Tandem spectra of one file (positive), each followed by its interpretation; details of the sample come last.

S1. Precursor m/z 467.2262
81.0700|0.029 = C6H9+;105.0692|0.031 = C8H9+;119.0848|0.037 = C9H11+;147.1162|0.158 = C11H15+;148.1208|0.026;205.1588|0.039 = C14H21O+;271.2060|0.014 = C19H27O+;287.1653|0.025;347.1802|0.024;407.2044|0.124 = C20H32NaO7+ loss of C2H4O2;408.2092|0.029;409.1829|0.070 = C19H30NaO8+ loss of C3H6O;465.2130|0.040;467.2247|1.000 = C22H36NaO9+ precursor
Annotation: Ion formula probably C22H36NaO9+. A better scan would help confirm this. Retention 230 s.

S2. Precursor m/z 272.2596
86.0615|0.110;100.0762|0.071 = C5H10NO+;105.0710|0.055 = C8H9+;212.2370|0.049 = C14H30N+ loss of C2H4O2;254.2486|1.000 = C16H32NO+ loss of H2O;255.2494|0.085;272.2588|0.761 = C16H34NO2+ precursor
Annotation: Ion formula C16H34NO2+; adduct and structure open. A better scan would help confirm this. Retention 230 s.

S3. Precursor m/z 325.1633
81.0693|0.018 = C6H9+;91.0539|0.016 = C7H7+;98.9820|0.016;123.1164|0.121 = C9H15+;183.1426|0.012;205.1268|0.013;221.1154|0.015 = C11H18NaO3+;263.1623|0.036 = C14H24NaO3+ loss of CH2O3;265.1421|0.204 = C13H22NaO4+ loss of C2H4O2;265.1844|0.021;266.1535|0.014;267.1457|0.011;323.1843|0.152;325.1638|1.000 = C15H26NaO6+ precursor
Annotation: Ion formula probably C15H26NaO6+. A better scan would help confirm this. Retention 231 s.

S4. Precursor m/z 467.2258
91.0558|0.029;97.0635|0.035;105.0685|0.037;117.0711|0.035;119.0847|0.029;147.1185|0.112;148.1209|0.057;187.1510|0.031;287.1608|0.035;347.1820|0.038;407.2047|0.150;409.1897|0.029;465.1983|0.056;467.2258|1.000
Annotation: Ion formula probably C22H36NaO9+. A better scan would help confirm this. Retention 231 s.

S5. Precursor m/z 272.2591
86.0607|0.049 = C4H8NO+;100.0754|0.051 = C5H10NO+;254.2492|1.000 = C16H32NO+ loss of H2O;255.2542|0.101;272.2599|0.544 = C16H34NO2+ precursor
Annotation: C16H34NO2+; most likely C16H33NO2 as [M+H]+. No structure assigned. Retention 231 s.
Structure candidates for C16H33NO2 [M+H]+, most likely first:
  CCCCCCCCCCCCN1CCOC(O)C1 (in silico) 11%
  something else 89%

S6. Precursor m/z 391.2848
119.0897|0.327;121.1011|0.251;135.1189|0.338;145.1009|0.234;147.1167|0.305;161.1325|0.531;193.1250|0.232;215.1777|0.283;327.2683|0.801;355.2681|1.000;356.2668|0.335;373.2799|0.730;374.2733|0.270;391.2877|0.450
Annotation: Ion formula C24H39O4+; adduct and structure open. Retention 231 s.

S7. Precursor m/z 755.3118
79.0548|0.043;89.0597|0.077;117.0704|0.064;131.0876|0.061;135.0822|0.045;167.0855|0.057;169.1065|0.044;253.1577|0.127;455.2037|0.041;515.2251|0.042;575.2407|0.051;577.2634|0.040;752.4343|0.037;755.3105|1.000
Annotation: Small ions: 117.0704 C9H9+, 89.0597 C4H9O2+, 79.0548 C6H7+. Possible markers: 89.0597 (polyethylene glycol unit). Retention 231 s.

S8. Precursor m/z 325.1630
81.0705|0.024 = C6H9+;98.9829|0.029;123.1183|0.013;124.1242|0.016;183.1408|0.015;221.1142|0.033 = C11H18NaO3+;263.1658|0.025;265.1400|0.260 = C13H22NaO4+ loss of C2H4O2;266.1479|0.016;285.2738|0.016;299.9400|0.015;323.1474|0.015;323.1829|0.162;325.1634|1.000 = C15H26NaO6+ precursor
Annotation: Ion formula probably C15H26NaO6+. A better scan would help confirm this. Retention 231 s.

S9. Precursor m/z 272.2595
86.0627|0.048;254.2486|1.000 = C16H32NO+ loss of H2O;255.2525|0.145;272.2599|0.705 = C16H34NO2+ precursor
Annotation: Ion formula probably C16H34NO2+. A better scan would help confirm this. Retention 232 s.

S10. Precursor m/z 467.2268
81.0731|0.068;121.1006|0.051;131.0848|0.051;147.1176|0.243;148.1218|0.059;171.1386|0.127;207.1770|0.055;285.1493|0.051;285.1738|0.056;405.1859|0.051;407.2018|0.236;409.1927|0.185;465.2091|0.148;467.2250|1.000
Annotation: Ion formula probably C22H36NaO9+. A better scan would help confirm this. Retention 232 s.

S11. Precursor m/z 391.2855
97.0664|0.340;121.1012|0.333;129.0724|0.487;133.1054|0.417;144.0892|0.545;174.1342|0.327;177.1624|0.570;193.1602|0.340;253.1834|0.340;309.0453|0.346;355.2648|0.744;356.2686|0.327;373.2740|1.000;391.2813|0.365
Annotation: Ion formula C24H39O4+; adduct and structure open. Some main peaks are unassigned, so the spectrum may be mixed. Retention 232 s.

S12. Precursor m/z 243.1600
76.0943|0.180;81.0691|0.314 = C6H9+;123.1179|1.000 = C9H15+;140.1495|0.273;203.8832|0.196;226.1755|0.180;226.2524|0.273;237.0671|0.160
Annotation: C13H23O4+; most likely C13H22O4 as [M+H]+. No structure assigned. A better scan would help confirm this. Retention 232 s.

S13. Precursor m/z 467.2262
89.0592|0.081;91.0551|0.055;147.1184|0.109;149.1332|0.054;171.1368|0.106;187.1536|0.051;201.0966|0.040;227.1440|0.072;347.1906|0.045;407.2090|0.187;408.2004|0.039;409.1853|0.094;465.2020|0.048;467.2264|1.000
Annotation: Ion formula probably C22H36NaO9+. A better scan would help confirm this. Retention 233 s.

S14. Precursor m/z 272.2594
254.2490|1.000 = C16H32NO+ loss of H2O;255.2535|0.121;272.2585|0.906 = C16H34NO2+ precursor
Annotation: Ion formula C16H34NO2+; adduct and structure open. A better scan would help confirm this. Retention 233 s.

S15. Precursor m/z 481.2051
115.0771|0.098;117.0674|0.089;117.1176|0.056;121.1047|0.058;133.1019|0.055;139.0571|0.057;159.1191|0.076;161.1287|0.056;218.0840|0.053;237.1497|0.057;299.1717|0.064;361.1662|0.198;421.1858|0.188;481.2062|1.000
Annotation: Neutral losses: C2H4O2 to 421.1858. Small ions: 133.1019 C10H13+. Retention 234 s.

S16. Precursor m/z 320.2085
81.0696|0.583 = C6H9+;95.0857|0.063 = C7H11+;123.1168|1.000 = C9H15+;124.1209|0.056;137.0614|0.075;163.1485|0.047 = C12H19+;179.1456|0.111;183.1364|0.163;184.1453|0.040;243.1636|0.175;244.1648|0.064;261.1474|0.192
Annotation: Ion formula probably C15H30NO6+. A better scan would help confirm this. Retention 234 s.

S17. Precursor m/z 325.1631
81.0699|0.078 = C6H9+;83.0103|0.035 = C2H4NaO2+;123.1166|0.253 = C9H15+;124.1191|0.016;183.1384|0.027 = C11H19O2+;205.1205|0.018 = C11H18NaO2+;243.1590|0.021 = C13H23O4+ loss of C2H3NaO2;263.1607|0.081 = C14H24NaO3+ loss of CH2O3;264.1682|0.014;265.1414|0.237 = C13H22NaO4+ loss of C2H4O2;266.1425|0.021;323.1839|0.272;325.1625|1.000 = C15H26NaO6+ precursor
Annotation: C15H26NaO6+; most likely C15H26O6 as [M+Na]+. No structure assigned. Retention 235 s.
Structure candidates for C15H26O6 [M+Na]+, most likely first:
  2,2-bis(acetyloxymethyl)heptyl acetate, CCCCCC(COC(C)=O)(COC(C)=O)COC(C)=O 8%
  (3,6-diacetyloxy-2,4-dimethylheptyl) acetate, CC(=O)OCC(C)C(OC(C)=O)C(C)CC(C)OC(C)=O 8%
  something else 84%

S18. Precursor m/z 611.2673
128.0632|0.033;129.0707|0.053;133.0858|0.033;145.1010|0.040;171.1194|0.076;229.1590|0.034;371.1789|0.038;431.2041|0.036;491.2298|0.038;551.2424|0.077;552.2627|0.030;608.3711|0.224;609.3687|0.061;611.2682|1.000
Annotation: Ion formula probably C28H44NaO13+. A better scan would help confirm this. Retention 236 s.

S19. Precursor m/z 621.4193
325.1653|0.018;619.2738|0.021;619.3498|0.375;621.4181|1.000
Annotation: Ion formula probably C30H62NaO11+. Another ion of the same compound would help confirm this. Retention 236 s.

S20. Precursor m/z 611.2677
128.0614|0.023 = C10H8+•;129.0703|0.035 = C10H9+;133.0857|0.022 = C6H13O3+;171.1173|0.065 = C13H15+;229.1579|0.046;311.1600|0.031;325.1598|0.027 = C24H21O+;371.1831|0.034 = C20H28NaO5+;431.2018|0.034 = C22H32NaO7+;551.2463|0.104 = C26H40NaO11+ loss of C2H4O2;608.3704|0.119;609.2473|0.025;609.3724|0.050;611.2677|1.000 = C28H44NaO13+ precursor
Annotation: Ion formula probably C28H44NaO13+. A better scan would help confirm this. Retention 237 s.

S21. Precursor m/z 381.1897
79.0536|0.024 = C6H7+;101.0589|0.024 = C5H9O2+;107.0887|0.022;121.1013|0.056 = C9H13+;130.0807|0.029;140.0821|0.024;179.1425|0.072 = C12H19O+;201.1295|0.025;209.0251|0.030;241.0721|0.022 = C11H13O6+;261.1461|0.079 = C14H22NaO3+;321.1674|0.194 = C16H26NaO5+ loss of C2H4O2;322.1674|0.033;381.1907|1.000 = C18H30NaO7+ precursor
Annotation: Ion formula probably C18H30NaO7+. A better scan would help confirm this. Retention 237 s.

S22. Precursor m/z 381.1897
95.0486|0.028 = C6H7O+;121.1013|0.046 = C9H13+;123.0825|0.017;133.1001|0.025;135.1177|0.020 = C10H15+;177.1276|0.019 = C12H17O+;179.1444|0.091 = C12H19O+;201.1239|0.026 = C12H18NaO+;205.1257|0.022;239.1586|0.029;261.1432|0.051;321.1667|0.266 = C16H26NaO5+ loss of C2H4O2;322.1733|0.067;381.1883|1.000 = C18H30NaO7+ precursor
Annotation: Ion formula probably C18H30NaO7+. A better scan would help confirm this. Retention 238 s.

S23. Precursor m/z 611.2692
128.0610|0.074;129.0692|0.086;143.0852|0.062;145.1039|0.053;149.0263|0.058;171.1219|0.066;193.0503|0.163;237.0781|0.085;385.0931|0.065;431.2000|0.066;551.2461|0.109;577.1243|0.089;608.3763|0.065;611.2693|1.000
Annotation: Ion formula probably C30H43O13+. Retention 238 s.

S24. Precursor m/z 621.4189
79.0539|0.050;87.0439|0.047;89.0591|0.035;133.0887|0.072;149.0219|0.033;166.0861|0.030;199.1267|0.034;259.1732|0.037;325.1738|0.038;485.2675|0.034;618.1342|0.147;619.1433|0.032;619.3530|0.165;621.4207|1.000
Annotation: Ion formula probably C30H62NaO11+. Another ion of the same compound would help confirm this. Retention 238 s.

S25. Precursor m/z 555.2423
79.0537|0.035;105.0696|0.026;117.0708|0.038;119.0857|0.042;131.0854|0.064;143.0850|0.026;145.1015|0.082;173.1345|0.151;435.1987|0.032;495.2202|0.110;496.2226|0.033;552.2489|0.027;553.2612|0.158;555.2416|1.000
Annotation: Neutral losses: C2H4O2 to 495.2202. Small ions: 145.1015 C11H13+, 143.0850 C11H11+, 131.0854 C10H11+, 119.0857 C9H11+, 117.0708 C9H9+, 105.0696 C8H9+, 79.0537 C6H7+. Retention 239 s.

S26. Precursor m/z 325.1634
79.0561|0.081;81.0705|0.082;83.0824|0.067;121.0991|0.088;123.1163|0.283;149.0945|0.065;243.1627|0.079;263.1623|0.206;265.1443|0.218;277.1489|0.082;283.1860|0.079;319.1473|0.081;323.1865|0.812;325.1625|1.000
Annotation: Ion formula probably C15H26NaO6+. A better scan would help confirm this. Retention 240 s.

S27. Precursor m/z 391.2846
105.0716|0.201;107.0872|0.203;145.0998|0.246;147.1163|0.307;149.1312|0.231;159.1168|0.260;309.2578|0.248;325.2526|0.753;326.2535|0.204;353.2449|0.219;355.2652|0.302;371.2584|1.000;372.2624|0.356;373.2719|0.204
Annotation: Ion formula C24H39O4+; adduct and structure open. Retention 241 s.

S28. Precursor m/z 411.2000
79.0546|0.018 = C6H7+;93.0694|0.037 = C7H9+;95.0827|0.016;107.0869|0.041;121.1008|0.018 = C9H13+;149.1321|0.089 = C11H17+;165.1261|0.013 = C9H18NaO+;209.1531|0.018 = C13H21O2+;292.1613|0.015;349.1954|0.047;351.1785|0.191 = C17H28NaO6+ loss of C2H4O2;352.1815|0.014;409.2205|0.199;411.1993|1.000 = C19H32NaO8+ precursor
Annotation: C19H32NaO8+; most likely C19H32O8 as [M+Na]+. No structure assigned. Likely class: Carboxylic acids and derivatives. Retention 242 s.

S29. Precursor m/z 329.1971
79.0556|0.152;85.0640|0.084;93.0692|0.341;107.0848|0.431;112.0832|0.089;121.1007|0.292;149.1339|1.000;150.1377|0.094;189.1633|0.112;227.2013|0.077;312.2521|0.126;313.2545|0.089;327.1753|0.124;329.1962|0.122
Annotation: Ion formula C17H29O6+; adduct and structure open. A better scan would help confirm this. Retention 242 s.

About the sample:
Organism or sample type: Homo sapiens
MS platform: maXis
Extract: 90% ethanol
Material: feces (swab extract)
Project: AMG 500 09202016
